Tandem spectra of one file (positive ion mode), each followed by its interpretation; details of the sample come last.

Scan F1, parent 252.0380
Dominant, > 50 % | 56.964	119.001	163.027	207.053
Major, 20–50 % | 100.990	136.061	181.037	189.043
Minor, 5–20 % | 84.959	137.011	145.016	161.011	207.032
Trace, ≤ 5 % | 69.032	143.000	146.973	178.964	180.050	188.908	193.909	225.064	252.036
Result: Reads as calcium adduct ion (CaC6H14NO7+). Retention 271 s.

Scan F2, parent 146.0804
Dominant, > 50 % | 91.053	100.075 [C5H10NO+ loss of CH2O2]	118.064
Major, 20–50 % | 55.054 [C4H7+ loss of C2H5NO3]	55.934	56.049 [C3H6N+ loss of C3H6O3]	56.964	70.065 [C4H8N+ loss of C2H4O3]	81.033 [C5H5O+ loss of CH7NO2]	82.064 [C5H8N+ loss of CH2O2 + H2O]	83.048 [C5H7O+ loss of CH5NO2]	84.044 [C4H6NO+ loss of C2H6O2]	86.059 [C4H8NO+ loss of C2H4O2]	100.021	100.047	100.111	117.056	128.070 [C6H10NO2+ loss of H2O]	146.080 [precursor]
Minor, 5–20 % | 51.940	53.038 [C4H5+ loss of C2H7NO3]	57.033 [C3H5O+ loss of C3H7NO2]	58.065 [C3H8N+ loss of C3H4O3]	58.995	71.049 [C4H7O+ loss of C2H5NO2]	72.044 [C3H6NO+ loss of C3H6O2]	72.052	72.080 [C4H10N+ loss of C2H2O3]	80.049 [C5H6N+ loss of CH6O3]	84.959	88.021	99.043 [C5H7O2+ loss of CH5NO]	102.054 [C4H8NO2+ loss of C2H4O]	110.059 [C6H8NO+ loss of 2 H2O]	111.043 [C6H7O2+ loss of H2O + NH3]	128.049
Result: Tentative composition C6H12NO3+. Retention 271 s.

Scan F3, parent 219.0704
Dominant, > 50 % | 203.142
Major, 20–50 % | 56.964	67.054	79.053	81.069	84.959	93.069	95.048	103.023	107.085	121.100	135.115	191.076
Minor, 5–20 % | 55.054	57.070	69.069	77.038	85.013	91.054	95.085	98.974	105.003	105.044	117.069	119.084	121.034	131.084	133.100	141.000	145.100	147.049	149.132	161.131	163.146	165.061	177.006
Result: Neutral losses: CO to 191.076. Fragments with one fitting formula: 145.100 C11H13+, 105.044 C6H5N2+. Retention 271 s.

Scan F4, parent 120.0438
Dominant, > 50 % | 65.038 [C5H5+ loss of C2HNO]	92.049 [C6H6N+ loss of CO]
Major, 20–50 % | 120.043 [precursor]
Trace, ≤ 5 % | 55.934	87.993	103.053	106.003	110.059
Result: [M+H-H2O]+ of C7H7NO2; probably 2-Aminobenzoic acid, Nc1ccccc1C(=O)O or a near isomer. Retention 271 s.
Possible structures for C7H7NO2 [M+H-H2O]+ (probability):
  2-Aminobenzoic acid, Nc1ccccc1C(=O)O (47%)
  not listed (53%)

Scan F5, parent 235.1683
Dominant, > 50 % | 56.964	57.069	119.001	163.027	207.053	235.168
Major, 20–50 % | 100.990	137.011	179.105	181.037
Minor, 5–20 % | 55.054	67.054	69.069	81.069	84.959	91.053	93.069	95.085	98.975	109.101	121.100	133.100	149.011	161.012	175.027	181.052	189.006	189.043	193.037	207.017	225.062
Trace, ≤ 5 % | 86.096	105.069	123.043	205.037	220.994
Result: Ion formula C15H23O2+; adduct and structure open. A better scan would help confirm this. Some main peaks are unassigned, so the spectrum may be mixed. Retention 272 s.

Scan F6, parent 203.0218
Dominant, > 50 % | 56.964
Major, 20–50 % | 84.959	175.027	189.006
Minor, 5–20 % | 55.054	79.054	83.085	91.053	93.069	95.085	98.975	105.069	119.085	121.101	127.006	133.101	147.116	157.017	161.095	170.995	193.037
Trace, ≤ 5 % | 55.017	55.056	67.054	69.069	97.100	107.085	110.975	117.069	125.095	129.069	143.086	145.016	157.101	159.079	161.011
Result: Reads as calcium adduct ion (CaC6H11O5+). Retention 272 s.

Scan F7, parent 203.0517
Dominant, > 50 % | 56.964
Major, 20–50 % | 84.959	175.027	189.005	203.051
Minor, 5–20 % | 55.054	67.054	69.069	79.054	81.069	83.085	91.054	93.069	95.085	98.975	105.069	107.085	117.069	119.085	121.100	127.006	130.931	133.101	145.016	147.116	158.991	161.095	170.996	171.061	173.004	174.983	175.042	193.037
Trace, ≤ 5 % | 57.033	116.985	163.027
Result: Tentative composition C6H12NaO6+. This spectrum alone may not be enough to confirm it. Some main peaks are unassigned, so the spectrum may be mixed. Retention 273 s.

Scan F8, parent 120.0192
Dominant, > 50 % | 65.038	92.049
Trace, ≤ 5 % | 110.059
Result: Fragments with one fitting formula: 65.038 C5H5+. Retention 273 s.

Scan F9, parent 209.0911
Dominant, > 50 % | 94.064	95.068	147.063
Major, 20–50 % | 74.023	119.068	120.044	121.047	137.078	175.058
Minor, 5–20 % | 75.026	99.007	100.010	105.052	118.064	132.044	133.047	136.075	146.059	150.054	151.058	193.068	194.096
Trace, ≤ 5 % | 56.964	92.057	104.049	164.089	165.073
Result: Ion formula C10H13N2O3+; adduct and structure open. Some main peaks are unassigned, so the spectrum may be mixed. Retention 274 s.

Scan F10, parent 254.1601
Dominant, > 50 % | 195.112 [C10H15N2O2+ loss of CH5N3]
Major, 20–50 % | 254.160 [precursor]
Minor, 5–20 % | 55.054 [C4H7+]	56.964	70.064 [C4H8N+]	84.959	98.059 [C5H8NO+]	111.928	125.070 [C6H9N2O+]	167.117 [C9H15N2O+ loss of C2H5N3O]	194.128 [C10H16N3O+ loss of CH4N2O]	237.032
Result: [M+H]+ of C11H19N5O2; a weak lead is Verpacamide A, NC(N)=NCCCC1NC(=O)C2CCCN2C1=O or something close to it. Retention 274 s.
Possible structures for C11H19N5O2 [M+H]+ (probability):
  Verpacamide A, NC(N)=NCCCC1NC(=O)C2CCCN2C1=O (56%)
  not listed (44%)

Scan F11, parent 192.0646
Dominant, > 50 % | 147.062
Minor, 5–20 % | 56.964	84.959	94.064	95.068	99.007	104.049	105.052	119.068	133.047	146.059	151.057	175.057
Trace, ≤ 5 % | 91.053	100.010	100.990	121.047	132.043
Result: Tentative composition C10H10NO3+. Some main peaks are unassigned, so the spectrum may be mixed. Retention 274 s.

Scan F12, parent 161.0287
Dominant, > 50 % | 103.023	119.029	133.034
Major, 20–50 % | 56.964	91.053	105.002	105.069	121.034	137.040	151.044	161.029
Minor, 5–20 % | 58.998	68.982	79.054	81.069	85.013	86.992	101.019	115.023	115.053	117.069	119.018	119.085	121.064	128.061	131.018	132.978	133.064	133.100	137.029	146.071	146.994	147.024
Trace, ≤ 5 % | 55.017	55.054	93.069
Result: Neutral losses: CO to 133.034, C2H2O to 119.018. Fragments with one fitting formula: 115.053 C9H7+. Retention 274 s.

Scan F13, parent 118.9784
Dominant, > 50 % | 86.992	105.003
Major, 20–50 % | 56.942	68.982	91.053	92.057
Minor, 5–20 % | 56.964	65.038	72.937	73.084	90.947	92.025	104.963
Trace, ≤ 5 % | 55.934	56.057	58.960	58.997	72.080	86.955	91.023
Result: Reads as iron adduct ion (FeC2H7O2+). A better scan would help confirm this. Retention 275 s.

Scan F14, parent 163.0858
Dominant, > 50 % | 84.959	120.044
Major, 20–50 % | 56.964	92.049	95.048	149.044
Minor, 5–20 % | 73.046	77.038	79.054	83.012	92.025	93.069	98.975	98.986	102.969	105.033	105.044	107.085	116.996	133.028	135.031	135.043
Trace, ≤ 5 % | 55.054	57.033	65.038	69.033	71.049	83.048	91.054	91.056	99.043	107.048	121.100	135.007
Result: Tentative composition C9H11N2O+. Some main peaks are unassigned, so the spectrum may be mixed. Retention 275 s.

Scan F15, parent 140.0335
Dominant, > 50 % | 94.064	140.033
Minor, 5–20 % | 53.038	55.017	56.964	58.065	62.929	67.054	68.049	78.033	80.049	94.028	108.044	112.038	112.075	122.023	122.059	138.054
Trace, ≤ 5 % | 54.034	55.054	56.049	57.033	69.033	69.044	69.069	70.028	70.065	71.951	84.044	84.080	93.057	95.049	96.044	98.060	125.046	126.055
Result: Likely formula C6H5NO3 ([M+H]+, ion C6H6NO3+). Retention 275 s.

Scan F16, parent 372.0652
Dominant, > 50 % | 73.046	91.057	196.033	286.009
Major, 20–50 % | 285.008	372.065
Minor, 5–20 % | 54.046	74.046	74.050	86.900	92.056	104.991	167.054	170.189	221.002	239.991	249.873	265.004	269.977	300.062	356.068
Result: Neutral losses: C6H8O6 to 196.033. Fragments with one fitting formula: 170.189 C11H24N+. Retention 275 s.

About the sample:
Species: Homo sapiens
Acquired on: Orbitrap Fusion Lumos
Method: C18 HSS T3, positive mode
Group: suite 1 material B
Extract: cold ethanol protein precipitation
Material: plasma (NIST RM 8231 suite)
Title: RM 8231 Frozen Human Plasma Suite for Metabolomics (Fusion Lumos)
